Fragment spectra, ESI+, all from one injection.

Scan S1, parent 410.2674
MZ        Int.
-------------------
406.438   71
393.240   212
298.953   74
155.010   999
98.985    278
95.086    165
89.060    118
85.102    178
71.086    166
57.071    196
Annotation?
Tentatively CPA(16:0/0:0), CCCCCCCCCCCCCCCC(=O)OCC1COP(=O)(O)O1 or a related isomer (C19H37O6P, [M+NH4]+). Class: Glycerophospholipids. (p = 0.68). Retention time: 5.5 min.
Ranked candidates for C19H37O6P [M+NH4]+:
CPA(16:0/0:0), CCCCCCCCCCCCCCCC(=O)OCC1COP(=O)(O)O1 0.68
not listed 0.32
Peak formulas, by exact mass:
57.071 C4H9+
71.086 C5H11+
85.102 C6H13+
89.060 C4H9O2+
95.086 C7H11+
98.985 H4O4P+
155.010 C3H8O5P+
393.240 C19H38O6P+

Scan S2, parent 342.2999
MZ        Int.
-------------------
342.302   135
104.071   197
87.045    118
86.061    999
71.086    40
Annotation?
Tentatively GABA-C16:0, CCCCCCCCCCCCCCCC(=O)NCCCC(=O)O or a related isomer (C20H39NO3, [M+H]+). Class: Fatty Acyls. (p = 0.69). Retention time: 5.5 min.
Ranked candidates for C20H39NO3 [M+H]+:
GABA-C16:0, CCCCCCCCCCCCCCCC(=O)NCCCC(=O)O 0.69
not listed 0.31
Peak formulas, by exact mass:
71.086 C5H11+
86.061 C4H8NO+
87.045 C4H7O2+
104.071 C4H10NO2+
342.302 precursor

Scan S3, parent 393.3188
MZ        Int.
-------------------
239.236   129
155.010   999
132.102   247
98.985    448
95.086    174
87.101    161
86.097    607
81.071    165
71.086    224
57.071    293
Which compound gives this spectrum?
Tentative composition C24H42NO3+. The selected precursor is its M+1 isotope peak. (p = 0.68). Retention time: 5.5 min.

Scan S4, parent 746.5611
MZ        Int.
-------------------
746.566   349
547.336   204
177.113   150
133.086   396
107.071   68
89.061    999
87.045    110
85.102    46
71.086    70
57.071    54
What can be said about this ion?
Tentative composition C37H80NO13+. Class: Organooxygen compounds. (p = 0.66). Retention time: 5.6 min.
Ranked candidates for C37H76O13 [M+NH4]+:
CCCCCCCCCCCCCOCCOCCOCCOCCOCCOCCOCCOCCOCCOCCOCCOCCO 0.16
CCCCCCCCCCCC(C)OCCOCCOCCOCCOCCOCCOCCOCCOCCOCCOCCOCCO (in silico) 0.06
not listed 0.78
Peak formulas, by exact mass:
57.071 C4H9+
71.086 C5H11+
85.102 C6H13+
87.045 C4H7O2+
89.061 C4H9O2+
107.071 C4H11O3+
133.086 C6H13O3+
177.113 C8H17O4+
547.336 C24H51O13+
746.566 precursor

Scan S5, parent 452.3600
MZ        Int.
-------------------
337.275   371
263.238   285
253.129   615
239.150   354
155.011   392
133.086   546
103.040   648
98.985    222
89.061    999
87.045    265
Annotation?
Low-mass fragments fit 133.086 C6H13O3+, 103.040 C4H7O3+, 89.061 C4H9O2+, 87.045 C4H7O2+. Possible markers: 133.086 (polyethylene glycol unit), 89.061 (polyethylene glycol unit). Retention time: 5.6 min.

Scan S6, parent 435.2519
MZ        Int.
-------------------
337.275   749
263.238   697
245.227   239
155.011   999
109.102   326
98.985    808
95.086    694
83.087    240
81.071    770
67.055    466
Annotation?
Tentatively the lipid LPA 18:2 (C21H39O7P, [M+H]+). (p = 0.51). Retention time: 5.6 min.
Peak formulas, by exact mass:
67.055 C5H7+
81.071 C6H9+
95.086 C7H11+
98.985 H4O4P+
109.102 C8H13+
155.011 C3H8O5P+
245.227 C18H29+
263.238 C18H31O+
337.275 C21H37O3+

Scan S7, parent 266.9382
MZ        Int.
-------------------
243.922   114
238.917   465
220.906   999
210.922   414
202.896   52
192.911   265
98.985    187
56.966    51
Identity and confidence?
Reads as inorganic or metal-containing ion. (p = 0.80). Retention time: 5.6 min.

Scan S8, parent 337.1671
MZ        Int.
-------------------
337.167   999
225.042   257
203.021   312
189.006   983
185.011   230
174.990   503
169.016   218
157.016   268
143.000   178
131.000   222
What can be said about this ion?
Reads as metal adduct ion. (p = 0.88). Retention time: 5.9 min.

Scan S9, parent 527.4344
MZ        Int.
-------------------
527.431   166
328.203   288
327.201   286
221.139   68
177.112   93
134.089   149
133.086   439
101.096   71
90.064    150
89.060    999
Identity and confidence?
C27H60NO8+; most likely C27H56O8 as [M+NH4]+. No structure assigned. Class: Organooxygen compounds. The selected precursor is its M+1 isotope peak. (p = 0.90). Retention time: 5.9 min.

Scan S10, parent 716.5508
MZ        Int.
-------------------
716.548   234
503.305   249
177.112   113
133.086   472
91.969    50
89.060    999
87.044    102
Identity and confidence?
C36H78NO12+; most likely C36H74O12 as [M+NH4]+. No structure assigned. Class: Organooxygen compounds. (p = 0.76). Retention time: 5.9 min.
Ranked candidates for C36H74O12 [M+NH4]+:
CCCCCCCCCCCCCCOCCOCCOCCOCCOCCOCCOCCOCCOCCOCCOCCO 0.46
not listed 0.54
Peak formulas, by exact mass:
87.044 C4H7O2+
89.060 C4H9O2+
133.086 C6H13O3+
177.112 C8H17O4+
503.305 C22H47O12+
716.548 precursor

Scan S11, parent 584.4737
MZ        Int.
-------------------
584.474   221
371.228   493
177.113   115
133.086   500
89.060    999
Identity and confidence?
Tentatively CCCCCCCCCCCCCCOCCOCCOCCOCCOCCOCCOCCOCCO or a related isomer (C30H62O9, [M+NH4]+). Class: Organooxygen compounds. (p = 0.60). Retention time: 6.0 min.
Ranked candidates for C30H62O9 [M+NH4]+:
CCCCCCCCCCCCCCOCCOCCOCCOCCOCCOCCOCCOCCO 0.60
not listed 0.40
Peak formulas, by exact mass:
89.060 C4H9O2+
133.086 C6H13O3+
177.113 C8H17O4+
371.228 C16H35O9+
584.474 precursor

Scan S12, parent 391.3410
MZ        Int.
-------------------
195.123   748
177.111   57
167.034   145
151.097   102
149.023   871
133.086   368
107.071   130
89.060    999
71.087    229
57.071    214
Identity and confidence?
Tentatively 2-[2-[2-(2-tetradecoxyethoxy)ethoxy]ethoxy]ethanol, CCCCCCCCCCCCCCOCCOCCOCCOCCO or a related isomer (C22H46O5, [M+H]+). Class: Organooxygen compounds. (p = 0.65). Retention time: 6.0 min.
Ranked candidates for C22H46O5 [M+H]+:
2-[2-[2-(2-tetradecoxyethoxy)ethoxy]ethoxy]ethanol, CCCCCCCCCCCCCCOCCOCCOCCOCCO 0.65
not listed 0.35
Peak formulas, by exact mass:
57.071 C4H9+
71.087 C5H11+
107.071 C4H11O3+
151.097 C6H15O4+
195.123 C8H19O5+

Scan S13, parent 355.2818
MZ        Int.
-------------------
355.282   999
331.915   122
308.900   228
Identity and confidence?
Tentative composition C19H40NaO4+. Another ion of the same compound would help confirm this. Retention time: 6.0 min.

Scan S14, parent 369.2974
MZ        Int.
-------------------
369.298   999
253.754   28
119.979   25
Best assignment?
Ion formula C20H42NaO4+; adduct and structure open. Another ion of the same compound would help confirm this. Retention time: 6.2 min.

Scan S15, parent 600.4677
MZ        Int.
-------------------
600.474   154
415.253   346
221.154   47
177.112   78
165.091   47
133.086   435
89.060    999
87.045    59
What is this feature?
[M+NH4]+ of C30H62O10; probably Polidocanol, CCCCCCCCCCCCOCCOCCOCCOCCOCCOCCOCCOCCOCCO or a near isomer. Class: Organooxygen compounds. (p = 0.84). Retention time: 6.2 min.
Ranked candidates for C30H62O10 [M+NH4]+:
Polidocanol, CCCCCCCCCCCCOCCOCCOCCOCCOCCOCCOCCOCCOCCO 0.84
not listed 0.16
Peak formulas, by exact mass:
87.045 C4H7O2+
89.060 C4H9O2+
133.086 C6H13O3+
165.091 C10H13O2+
177.112 C8H17O4+
221.154 C14H21O2+
415.253 C18H39O10+
600.474 precursor

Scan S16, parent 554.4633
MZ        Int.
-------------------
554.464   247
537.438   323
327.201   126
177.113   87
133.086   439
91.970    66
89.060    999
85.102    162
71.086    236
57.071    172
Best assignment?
Tentatively CCCCCCCCCCCCCCCOCCOCCOCCOCCOCCOCCOCCO or a related isomer (C29H60O8, [M+NH4]+). Class: Organooxygen compounds. (p = 0.63). Retention time: 6.3 min.
Ranked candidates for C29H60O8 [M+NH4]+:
CCCCCCCCCCCCCCCOCCOCCOCCOCCOCCOCCOCCO 0.63
not listed 0.37
Peak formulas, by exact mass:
57.071 C4H9+
71.086 C5H11+
85.102 C6H13+
327.201 C14H31O8+
537.438 C29H61O8+
554.464 precursor

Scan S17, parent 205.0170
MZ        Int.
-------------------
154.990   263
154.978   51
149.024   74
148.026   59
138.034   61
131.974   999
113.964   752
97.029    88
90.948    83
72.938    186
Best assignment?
Reads as inorganic or metal-containing ion. (p = 0.80). Retention time: 6.3 min.

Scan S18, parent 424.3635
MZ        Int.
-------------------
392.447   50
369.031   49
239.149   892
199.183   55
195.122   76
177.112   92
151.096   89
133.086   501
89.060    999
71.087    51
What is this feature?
[M+NH4]+ of C22H46O6; probably Laureth-5, CCCCCCCCCCCCOCCOCCOCCOCCOCCO or a near isomer. Class: Organooxygen compounds. (p = 0.77). Retention time: 6.4 min.
Ranked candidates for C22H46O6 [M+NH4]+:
Laureth-5, CCCCCCCCCCCCOCCOCCOCCOCCOCCO 0.48
CCCCCCCCCCC(C)OCCOCCOCCOCCOCCO 0.17
CCCCCCCCCC(CC)OCCOCCOCCOCCOCCO 0.09
CCCCCCCC(CCCC)OCCOCCOCCOCCOCCO 0.04
not listed 0.22
Peak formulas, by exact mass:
71.087 C5H11+
151.096 C6H15O4+
195.122 C8H19O5+
239.149 C10H23O6+

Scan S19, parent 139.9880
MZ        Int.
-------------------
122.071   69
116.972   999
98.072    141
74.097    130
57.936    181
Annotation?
Reads as inorganic or metal-containing ion. A better scan would help confirm this. (p = 0.78). Retention time: 6.4 min.

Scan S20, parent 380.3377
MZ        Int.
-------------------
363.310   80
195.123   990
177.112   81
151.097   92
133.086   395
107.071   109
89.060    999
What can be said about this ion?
Tentatively 3,6,9,12-Tetraoxatetracosan-1-ol, CCCCCCCCCCCCOCCOCCOCCOCCO or a related isomer (C20H42O5, [M+NH4]+). Class: Organooxygen compounds. (p = 0.69). Retention time: 6.5 min.
Ranked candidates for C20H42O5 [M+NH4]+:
3,6,9,12-Tetraoxatetracosan-1-ol, CCCCCCCCCCCCOCCOCCOCCOCCO 0.69
2-[2-[2-(2-dodecan-2-yloxyethoxy)ethoxy]ethoxy]ethanol, CCCCCCCCCCC(C)OCCOCCOCCOCCO 0.09
2-[2-[2-(2-dodecan-3-yloxyethoxy)ethoxy]ethoxy]ethanol, CCCCCCCCCC(CC)OCCOCCOCCOCCO 0.06
not listed 0.16
Peak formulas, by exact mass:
107.071 C4H11O3+
151.097 C6H15O4+
195.123 C8H19O5+
363.310 C20H43O5+

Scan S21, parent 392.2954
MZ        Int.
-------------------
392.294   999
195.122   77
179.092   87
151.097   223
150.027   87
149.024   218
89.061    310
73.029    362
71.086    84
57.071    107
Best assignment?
Low-mass fragments fit 89.061 C4H9O2+, 73.029 C3H5O2+, 71.086 C5H11+, 57.071 C4H9+. Possible markers: 89.061 (polyethylene glycol unit). Retention time: 6.5 min.

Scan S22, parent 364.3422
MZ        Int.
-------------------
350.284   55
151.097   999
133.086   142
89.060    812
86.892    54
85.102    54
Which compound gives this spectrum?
Tentatively 2-[2-(2-tetradecoxyethoxy)ethoxy]ethanol, CCCCCCCCCCCCCCOCCOCCOCCO or a related isomer (C20H42O4, [M+NH4]+). Class: Organooxygen compounds. (p = 0.60). Retention time: 6.5 min.
Ranked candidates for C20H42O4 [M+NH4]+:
2-[2-(2-tetradecoxyethoxy)ethoxy]ethanol, CCCCCCCCCCCCCCOCCOCCOCCO 0.60
not listed 0.40
Peak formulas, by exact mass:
85.102 C6H13+
151.097 C6H15O4+

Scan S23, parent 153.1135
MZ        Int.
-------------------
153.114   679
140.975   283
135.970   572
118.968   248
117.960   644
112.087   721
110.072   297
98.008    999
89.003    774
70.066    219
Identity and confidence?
Ion formula C7H13N4+; adduct and structure open. Much of the strong signal is not assigned to this ion. Retention time: 6.5 min.

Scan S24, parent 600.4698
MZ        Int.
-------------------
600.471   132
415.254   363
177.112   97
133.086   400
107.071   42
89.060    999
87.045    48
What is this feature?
[M+NH4]+ of C30H62O10; probably Polidocanol, CCCCCCCCCCCCOCCOCCOCCOCCOCCOCCOCCOCCOCCO or a near isomer. Class: Organooxygen compounds. (p = 0.84). Retention time: 6.6 min.
Ranked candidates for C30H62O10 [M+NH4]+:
Polidocanol, CCCCCCCCCCCCOCCOCCOCCOCCOCCOCCOCCOCCOCCO 0.84
not listed 0.16
Peak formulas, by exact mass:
87.045 C4H7O2+
89.060 C4H9O2+
107.071 C4H11O3+
133.086 C6H13O3+
177.112 C8H17O4+
415.254 C18H39O10+
600.471 precursor

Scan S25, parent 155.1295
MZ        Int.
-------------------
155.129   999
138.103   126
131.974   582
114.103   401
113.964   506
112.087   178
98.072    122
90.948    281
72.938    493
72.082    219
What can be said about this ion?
Ion formula C7H15N4+; adduct and structure open. A better scan would help confirm this. Retention time: 6.6 min.

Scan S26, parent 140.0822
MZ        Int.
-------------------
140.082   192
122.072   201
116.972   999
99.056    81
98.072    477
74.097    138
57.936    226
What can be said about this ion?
C6H10N3O+; most likely C6H9N3O as [M+H]+. No structure assigned. Much of the strong signal is not assigned to this ion. Retention time: 6.7 min.

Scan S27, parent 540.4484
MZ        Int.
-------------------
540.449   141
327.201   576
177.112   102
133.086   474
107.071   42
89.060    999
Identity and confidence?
Tentatively CCCCCCCCCCCCCCOCCOCCOCCOCCOCCOCCOCCO or a related isomer (C28H58O8, [M+NH4]+). Class: Organooxygen compounds. (p = 0.61). Retention time: 6.8 min.
Ranked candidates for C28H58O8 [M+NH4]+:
CCCCCCCCCCCCCCOCCOCCOCCOCCOCCOCCOCCO 0.61
not listed 0.39
Peak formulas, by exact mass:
107.071 C4H11O3+
327.201 C14H31O8+
540.449 precursor

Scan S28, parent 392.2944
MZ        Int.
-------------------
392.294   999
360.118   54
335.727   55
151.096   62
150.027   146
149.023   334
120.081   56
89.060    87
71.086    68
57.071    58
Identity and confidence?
Low-mass fragments fit 120.081 C8H10N+, 89.060 C4H9O2+, 71.086 C5H11+, 57.071 C4H9+. Possible markers: 120.081 (phenylalanine immonium), 89.060 (polyethylene glycol unit). Retention time: 6.8 min.

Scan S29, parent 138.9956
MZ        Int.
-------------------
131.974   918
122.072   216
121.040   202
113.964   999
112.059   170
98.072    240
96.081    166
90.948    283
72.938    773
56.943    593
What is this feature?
Reads as inorganic or metal-containing ion. (p = 0.80). Retention time: 6.9 min.

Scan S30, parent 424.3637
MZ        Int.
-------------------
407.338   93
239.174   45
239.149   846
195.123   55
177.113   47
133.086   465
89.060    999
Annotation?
[M+NH4]+ of C22H46O6; probably Laureth-5, CCCCCCCCCCCCOCCOCCOCCOCCOCCO or a near isomer. Class: Organooxygen compounds. (p = 0.77). Retention time: 6.9 min.
Ranked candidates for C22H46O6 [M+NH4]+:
Laureth-5, CCCCCCCCCCCCOCCOCCOCCOCCOCCO 0.48
CCCCCCCCCCC(C)OCCOCCOCCOCCOCCO 0.17
CCCCCCCCCC(CC)OCCOCCOCCOCCOCCO 0.09
CCCCCCCC(CCCC)OCCOCCOCCOCCOCCO 0.04
not listed 0.22
Peak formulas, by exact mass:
195.123 C8H19O5+
239.149 C10H23O6+
407.338 C22H47O6+

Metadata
Source: Solanum tuberosum
Mass spectrometer: Orbitrap
Material: tuber skin (periderm)
Extract: methanol with 1% acetic acid
Repository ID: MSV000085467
